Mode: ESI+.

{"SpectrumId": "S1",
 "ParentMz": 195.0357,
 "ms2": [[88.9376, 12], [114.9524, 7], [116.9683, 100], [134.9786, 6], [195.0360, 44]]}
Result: Likely inorganic or metal-containing ion. Estimated probability 0.80. RT 5.2 min.

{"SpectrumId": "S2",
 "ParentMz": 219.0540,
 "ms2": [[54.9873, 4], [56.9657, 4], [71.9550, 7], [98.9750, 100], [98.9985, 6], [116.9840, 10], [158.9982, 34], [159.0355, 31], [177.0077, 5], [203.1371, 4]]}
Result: Likely metal adduct ion. Estimated probability 0.60. RT 2.8 min.

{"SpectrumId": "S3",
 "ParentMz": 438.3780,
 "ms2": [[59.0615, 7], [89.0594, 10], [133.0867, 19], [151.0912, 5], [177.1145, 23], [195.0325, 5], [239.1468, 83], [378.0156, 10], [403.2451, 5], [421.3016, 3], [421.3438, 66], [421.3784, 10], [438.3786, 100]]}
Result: Composition C23H52NO6+; not identified further. This scan alone may not settle the call. RT 2.5 min.

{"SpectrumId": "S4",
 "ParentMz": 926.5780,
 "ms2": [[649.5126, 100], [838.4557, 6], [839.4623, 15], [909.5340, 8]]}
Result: Ion C49H85NO13P+, likely [M+NH4]+ of C49H81O13P; structure open. This scan alone may not settle the call. Estimated probability 0.70. RT 5.4 min.

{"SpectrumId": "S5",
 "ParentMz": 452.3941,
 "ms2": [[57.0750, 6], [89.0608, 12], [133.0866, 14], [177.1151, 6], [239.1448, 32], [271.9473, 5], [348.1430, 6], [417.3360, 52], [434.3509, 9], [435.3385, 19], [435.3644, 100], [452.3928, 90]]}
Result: Composition C24H54NO6+; not identified further. This scan alone may not settle the call. RT 2.7 min.

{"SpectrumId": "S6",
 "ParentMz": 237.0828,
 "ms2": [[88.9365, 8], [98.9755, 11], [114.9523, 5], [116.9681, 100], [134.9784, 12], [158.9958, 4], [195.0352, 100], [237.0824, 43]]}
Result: Likely calcium adduct ion: CaC8H21O3S+. Estimated probability 0.93. RT 2.3 min.

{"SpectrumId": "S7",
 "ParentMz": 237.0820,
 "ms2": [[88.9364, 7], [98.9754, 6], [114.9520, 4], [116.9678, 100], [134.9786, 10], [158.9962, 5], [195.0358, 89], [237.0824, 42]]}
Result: Likely calcium adduct ion: CaC8H21O3S+. Estimated probability 0.93. RT 5.0 min.

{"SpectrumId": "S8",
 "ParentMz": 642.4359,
 "ms2": [[105.0702, 12, "C8H9+"], [385.2936, 6, "C22H41O5+"], [505.3498, 8, "C30H49O6+"], [625.4075, 100, "C38H57O7+"], [642.4346, 37, "precursor"]]}
Result: Best ion formula, uncertain: C38H60NO7+. Estimated probability 0.51. RT 5.0 min.
Possible structures for C38H56O7 [M+NH4]+ (probability): CCCCCCCCCCCCCCCC(=O)OCC(O)C1OC(c2ccc(C)cc2)OC2COC(c3ccc(C)cc3)OC21 (in silico) 10% | not listed 90%

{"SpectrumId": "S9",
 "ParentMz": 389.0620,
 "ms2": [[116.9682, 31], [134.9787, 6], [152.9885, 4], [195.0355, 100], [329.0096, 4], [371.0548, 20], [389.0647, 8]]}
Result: Possibly a dimer of the ion at 195.0355. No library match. Formula: undetermined. RT 4.4 min.

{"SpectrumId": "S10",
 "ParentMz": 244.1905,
 "ms2": [[55.0561, 26], [67.0559, 9], [69.0717, 12], [79.0559, 6], [81.0716, 18], [82.9983, 11], [83.0863, 19, "C6H11+"], [91.0569, 6], [93.0676, 6], [95.0875, 10], [97.0649, 7, "C6H9O+"], [97.1020, 15, "C7H13+"], [101.0086, 29], [107.0856, 9, "C8H11+"], [109.1018, 8, "C8H13+"], [111.0824, 9], [121.1019, 22, "C9H13+"], [124.0240, 12], [139.1103, 6], [141.0923, 16], [143.0194, 6], [143.0554, 15], [161.0665, 11], [163.1473, 55, "C12H19+"], [180.1733, 7], [181.1583, 50, "C12H21O+"], [184.0840, 11], [198.1853, 9, "C12H24NO+"], [203.0740, 7], [208.1710, 9], [209.1154, 8], [209.1561, 10], [226.1809, 27, "C13H24NO2+"], [227.1634, 62, "C13H23O3+"], [227.2041, 11], [244.1915, 100, "precursor"]]}
Result: Composition C13H26NO3+; not identified further. This scan alone may not settle the call. Estimated probability 0.97. RT 3.4 min.

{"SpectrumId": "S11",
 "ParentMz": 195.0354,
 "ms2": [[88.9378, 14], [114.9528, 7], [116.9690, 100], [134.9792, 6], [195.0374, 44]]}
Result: Likely inorganic or metal-containing ion. Estimated probability 0.80. RT 4.7 min.

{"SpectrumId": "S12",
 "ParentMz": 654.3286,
 "ms2": [[337.0263, 3], [525.1777, 10, "C25H35O8P2+"], [581.2418, 43, "C29H43O8P2+"], [637.3061, 100, "C33H51O8P2+"], [654.3293, 17, "precursor"]]}
Result: Tentatively CC(C)(C)c1ccc(OP2(=O)OCC3(CO2)COP(=O)(Oc2ccc(C(C)(C)C)cc2C(C)(C)C)OC3)c(C(C)(C)C)c1 (C33H50O8P2, [M+NH4]+). Estimated probability 0.50. RT 2.8 min.
Possible structures for C33H50O8P2 [M+NH4]+ (probability): CC(C)(C)c1ccc(OP2(=O)OCC3(CO2)COP(=O)(Oc2ccc(C(C)(C)C)cc2C(C)(C)C)OC3)c(C(C)(C)C)c1 50% | not listed 50%

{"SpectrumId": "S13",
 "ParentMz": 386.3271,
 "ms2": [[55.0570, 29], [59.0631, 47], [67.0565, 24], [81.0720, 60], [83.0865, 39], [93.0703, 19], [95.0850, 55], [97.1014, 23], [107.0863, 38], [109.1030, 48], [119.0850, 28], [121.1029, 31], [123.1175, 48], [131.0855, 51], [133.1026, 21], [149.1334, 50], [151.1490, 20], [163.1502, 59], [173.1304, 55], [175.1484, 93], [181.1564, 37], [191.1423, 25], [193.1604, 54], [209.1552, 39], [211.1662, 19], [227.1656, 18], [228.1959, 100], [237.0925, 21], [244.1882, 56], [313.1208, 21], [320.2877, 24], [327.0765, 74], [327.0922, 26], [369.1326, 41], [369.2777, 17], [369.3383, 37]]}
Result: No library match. Formula: undetermined. Small ions: 151.1490 C11H19+, 149.1334 C11H17+, 131.0855 C10H11+, 123.1175 C9H15+, 119.0850 C9H11+, 107.0863 C8H11+, 97.1014 C7H13+, 95.0850 C7H11+, 93.0703 C7H9+. RT 3.4 min.

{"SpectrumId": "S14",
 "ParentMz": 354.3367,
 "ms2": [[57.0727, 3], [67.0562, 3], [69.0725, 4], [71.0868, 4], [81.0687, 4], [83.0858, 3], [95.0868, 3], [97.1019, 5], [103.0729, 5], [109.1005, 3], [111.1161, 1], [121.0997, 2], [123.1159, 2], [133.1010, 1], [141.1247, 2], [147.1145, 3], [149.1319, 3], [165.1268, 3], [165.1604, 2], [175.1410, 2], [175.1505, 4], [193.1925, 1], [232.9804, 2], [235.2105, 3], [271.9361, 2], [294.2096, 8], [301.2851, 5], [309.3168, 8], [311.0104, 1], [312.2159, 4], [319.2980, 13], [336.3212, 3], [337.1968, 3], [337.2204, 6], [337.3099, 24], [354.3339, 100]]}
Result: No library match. Candidate ion formulas, none certain: C22H44NO2+ (score 0.83, explains 46%). The first would be C22H43NO2 as [M+H]+. If C22H44NO2+: main product ions: 337.3099 C22H41O2+, 319.2980 C22H39O+, 309.3168 C21H41O+, 165.1268 C11H17O+, 149.1319 C11H17+, 133.1010 C10H13+, 123.1159 C9H15+, 111.1161 C8H15+, 109.1005 C8H13+, 97.1019 C7H13+, 83.0858 C6H11+. Losses from the precursor: NH3 to 337.3099, CH3NO to 309.3168. RT 2.5 min.

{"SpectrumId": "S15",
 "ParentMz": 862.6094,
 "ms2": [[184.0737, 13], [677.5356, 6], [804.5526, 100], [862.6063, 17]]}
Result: Best ion formula, uncertain: C46H86NO13+. What was isolated is the M+2 isotope of that ion. RT 5.6 min.

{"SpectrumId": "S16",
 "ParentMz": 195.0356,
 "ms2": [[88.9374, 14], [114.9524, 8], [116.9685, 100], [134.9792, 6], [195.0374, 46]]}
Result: Likely inorganic or metal-containing ion. Estimated probability 0.80. RT 4.4 min.

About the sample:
Species: Mus musculus
Material: Retina
Genotype: db/db diabetic
Health: diabetic
Method: positive ion mode
Project: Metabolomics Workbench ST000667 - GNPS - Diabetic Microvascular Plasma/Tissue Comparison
